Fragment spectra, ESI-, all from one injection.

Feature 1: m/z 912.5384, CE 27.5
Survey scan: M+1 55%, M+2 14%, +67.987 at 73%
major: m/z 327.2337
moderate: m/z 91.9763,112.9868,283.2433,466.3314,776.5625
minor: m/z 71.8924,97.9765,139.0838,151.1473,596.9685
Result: Probably PC 42:11;O, C50H78NO9P, as [M+HCOO]-. Eluted at 12.3 min.
Annotated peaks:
283.2433 = C21H31-

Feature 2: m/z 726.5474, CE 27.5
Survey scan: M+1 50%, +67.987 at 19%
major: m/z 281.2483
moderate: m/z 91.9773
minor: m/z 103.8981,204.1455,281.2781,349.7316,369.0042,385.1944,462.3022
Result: Ion formula probably C41H77NO7P-. This ion alone may not settle the call. Eluted at 12.3 min.
Annotated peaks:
462.3022 = C23H45NO6P-
281.2483 = C18H33O2-

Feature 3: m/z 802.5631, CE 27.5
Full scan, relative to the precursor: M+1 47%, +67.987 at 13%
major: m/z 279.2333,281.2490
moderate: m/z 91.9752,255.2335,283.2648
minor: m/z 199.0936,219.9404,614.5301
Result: C43H81NO10P-; most likely C42H80NO8P as [M+HCOO]-. No structure assigned. Eluted at 12.3 min.
Annotated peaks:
614.5301 = C36H73NO4P- (C7H8O6 lost)
283.2648 = C18H35O2-
281.2490 = C18H33O2-
279.2333 = C18H31O2-
255.2335 = C16H31O2-

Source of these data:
Sample origin: Mus musculus
Instrument: Thermo Q Exactive Orbitrap
Sample: treatment: vehicle; material: blood plasma; medium: control diet; sample source: Plasma; chromatography: Reversed phase; Thermo Acclaim C30 (150 x 2.1mm,3um)
Dataset: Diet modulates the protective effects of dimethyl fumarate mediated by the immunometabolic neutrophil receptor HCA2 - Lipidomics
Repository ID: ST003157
